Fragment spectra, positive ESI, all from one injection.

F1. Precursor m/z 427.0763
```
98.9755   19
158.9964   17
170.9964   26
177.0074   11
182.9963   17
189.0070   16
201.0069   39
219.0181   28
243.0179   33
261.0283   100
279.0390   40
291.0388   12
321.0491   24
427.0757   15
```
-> Likely metal adduct ion. Confidence 0.58. tR 0.3 min.

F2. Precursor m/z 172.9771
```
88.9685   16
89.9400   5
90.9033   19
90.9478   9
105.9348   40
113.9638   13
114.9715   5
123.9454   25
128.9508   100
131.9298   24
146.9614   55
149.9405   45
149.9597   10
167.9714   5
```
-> Likely inorganic or metal-containing ion. Confidence 0.80. tR 0.4 min.

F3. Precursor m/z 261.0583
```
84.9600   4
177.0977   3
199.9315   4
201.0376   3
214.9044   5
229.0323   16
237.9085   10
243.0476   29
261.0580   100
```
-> Ion C8H14NaO8+, likely [M+Na]+ of C8H14O8; structure open. This scan alone may not settle the call. Confidence 0.73. tR 0.4 min.
Chance of each structure for C8H14O8 [M+Na]+: COC1(C(=O)O)OC(CO)C(O)C(O)C1O: 11%; COC(C(O)C(=O)O)C(OC)C(O)C(=O)O (in silico): 3%; something else: 86%
Peaks: m/z 261.0580 C8H14NaO8+ precursor; m/z 243.0476 C8H12NaO7+ (loss of H2O); m/z 229.0323 C7H10NaO7+ (loss of CH4O); m/z 201.0376 C6H10NaO6+ (loss of C2H4O2)

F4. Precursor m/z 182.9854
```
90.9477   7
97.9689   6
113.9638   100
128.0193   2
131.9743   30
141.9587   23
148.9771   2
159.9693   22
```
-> Likely inorganic or metal-containing ion. Confidence 0.80. tR 0.4 min.

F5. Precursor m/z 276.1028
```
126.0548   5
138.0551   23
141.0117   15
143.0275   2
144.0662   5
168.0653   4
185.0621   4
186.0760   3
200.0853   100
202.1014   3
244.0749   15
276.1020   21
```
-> Low-mass fragments fit 138.0551 C7H8NO2+, 126.0548 C6H8NO2+. Formula: undetermined. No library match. tR 0.4 min.

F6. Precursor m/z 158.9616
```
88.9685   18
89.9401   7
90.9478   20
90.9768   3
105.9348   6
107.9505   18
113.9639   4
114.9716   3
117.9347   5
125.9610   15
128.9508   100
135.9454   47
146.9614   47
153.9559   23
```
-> Likely inorganic or metal-containing ion. Confidence 0.80. tR 0.9 min.

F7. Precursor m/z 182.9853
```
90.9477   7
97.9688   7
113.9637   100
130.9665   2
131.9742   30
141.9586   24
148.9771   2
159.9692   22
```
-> Likely inorganic or metal-containing ion. Confidence 0.80. tR 1.1 min.

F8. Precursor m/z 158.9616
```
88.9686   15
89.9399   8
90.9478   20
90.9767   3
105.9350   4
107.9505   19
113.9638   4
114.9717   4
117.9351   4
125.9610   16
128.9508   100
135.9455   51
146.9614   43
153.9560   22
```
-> Likely inorganic or metal-containing ion. Confidence 0.80. tR 1.3 min.

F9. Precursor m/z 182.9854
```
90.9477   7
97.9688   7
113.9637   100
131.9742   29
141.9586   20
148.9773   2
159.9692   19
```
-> Likely inorganic or metal-containing ion. Confidence 0.80. tR 1.4 min.

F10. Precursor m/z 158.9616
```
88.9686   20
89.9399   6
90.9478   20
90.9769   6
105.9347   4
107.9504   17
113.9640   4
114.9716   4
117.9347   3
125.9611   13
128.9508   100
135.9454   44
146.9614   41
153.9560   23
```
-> Likely inorganic or metal-containing ion. Confidence 0.80. tR 1.9 min.

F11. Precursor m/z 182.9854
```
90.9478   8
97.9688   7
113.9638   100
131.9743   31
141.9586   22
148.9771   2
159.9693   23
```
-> Likely inorganic or metal-containing ion. Confidence 0.80. tR 1.9 min.

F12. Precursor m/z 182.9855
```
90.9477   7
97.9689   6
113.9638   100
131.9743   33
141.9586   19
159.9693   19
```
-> Likely inorganic or metal-containing ion. Confidence 0.80. tR 2.7 min.

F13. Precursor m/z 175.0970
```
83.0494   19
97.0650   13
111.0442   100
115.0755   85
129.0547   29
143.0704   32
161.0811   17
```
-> Likely Dimethyl adipate, COC(=O)CCCCC(=O)OC (C8H14O4, [M+H]+). Class: Fatty Acyls. Confidence 0.75. tR 3.1 min.
Chance of each structure for C8H14O4 [M+H]+: Dimethyl adipate, COC(=O)CCCCC(=O)OC: 75%; something else: 25%
Peaks: m/z 161.0811 C7H13O4+ (loss of CH2); m/z 143.0704 C7H11O3+ (loss of CH4O); m/z 129.0547 C6H9O3+ (loss of C2H6O); m/z 115.0755 C6H11O2+ from *CCCCC(=O)OC; m/z 111.0442 C6H7O2+ (loss of C2H8O2); m/z 97.0650 C6H9O+ (loss of C2H6O3); m/z 83.0494 C5H7O+ (loss of C3H8O3)

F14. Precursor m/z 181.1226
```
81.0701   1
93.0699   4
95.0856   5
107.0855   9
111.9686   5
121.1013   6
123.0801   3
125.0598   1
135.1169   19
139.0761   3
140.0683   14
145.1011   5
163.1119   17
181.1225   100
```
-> Likely Dihydroactinidiolide, CC1(C)CCCC2(C)OC(=O)C=C12 (C11H16O2, [M+H]+). Class: Benzofurans. Confidence 0.81. tR 3.7 min.
Chance of each structure for C11H16O2 [M+H]+: Dihydroactinidiolide, CC1(C)CCCC2(C)OC(=O)C=C12: 81%; something else: 19%
Peaks: m/z 181.1225 C11H17O2+ precursor; m/z 163.1119 C11H15O+ (loss of H2O); m/z 145.1011 C11H13+ (loss of 2 H2O); m/z 139.0761 C8H11O2+ (loss of C3H6); m/z 135.1169 C10H15+ (loss of CH2O2); m/z 125.0598 C7H9O2+ (loss of C4H8); m/z 123.0801 C8H11O+ (loss of C3H6O); m/z 121.1013 C9H13+ (loss of C2H4O2); m/z 107.0855 C8H11+ (loss of C3H6O2); m/z 95.0856 C7H11+ (loss of C4H6O2); m/z 93.0699 C7H9+ (loss of C4H8O2); m/z 81.0701 C6H9+ (loss of C5H8O2)

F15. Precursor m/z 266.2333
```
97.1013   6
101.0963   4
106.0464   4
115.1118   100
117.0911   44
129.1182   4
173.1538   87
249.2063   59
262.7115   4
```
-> Likely Tri(propylene glycol) butyl ether, CCCCOCC(C)OCC(C)OCC(C)O (C13H28O4, [M+NH4]+). Class: Organooxygen compounds. Confidence 0.71. tR 3.8 min.
Chance of each structure for C13H28O4 [M+NH4]+: Tri(propylene glycol) butyl ether, CCCCOCC(C)OCC(C)OCC(C)O: 71%; 3-[3-(3-butoxypropoxy)propoxy]propan-1-ol, CCCCOCCCOCCCOCCCO: 8%; something else: 21%
Peaks: m/z 249.2063 C13H29O4+ (loss of NH3); m/z 173.1538 C10H21O2+ from *C(C)COC(C)COCCCC; m/z 117.0911 C6H13O2+ from *CC(C)OCC(C)O; m/z 115.1118 C7H15O+ from *C(C)COCCCC; m/z 101.0963 C6H13O+ (loss of C7H19NO3); m/z 97.1013 C7H13+ (loss of C6H19NO4)

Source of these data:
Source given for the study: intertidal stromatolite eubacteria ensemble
Acquired on: Q Exactive
Preparation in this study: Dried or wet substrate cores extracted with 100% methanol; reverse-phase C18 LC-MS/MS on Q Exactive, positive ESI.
Sample: method: C18 reverse phase, positive ESI, Q Exactive; extract: methanol (100%); material: stromatolite substrate core; core depth: top; time: day 1; setting: Inflow of pool
Dataset: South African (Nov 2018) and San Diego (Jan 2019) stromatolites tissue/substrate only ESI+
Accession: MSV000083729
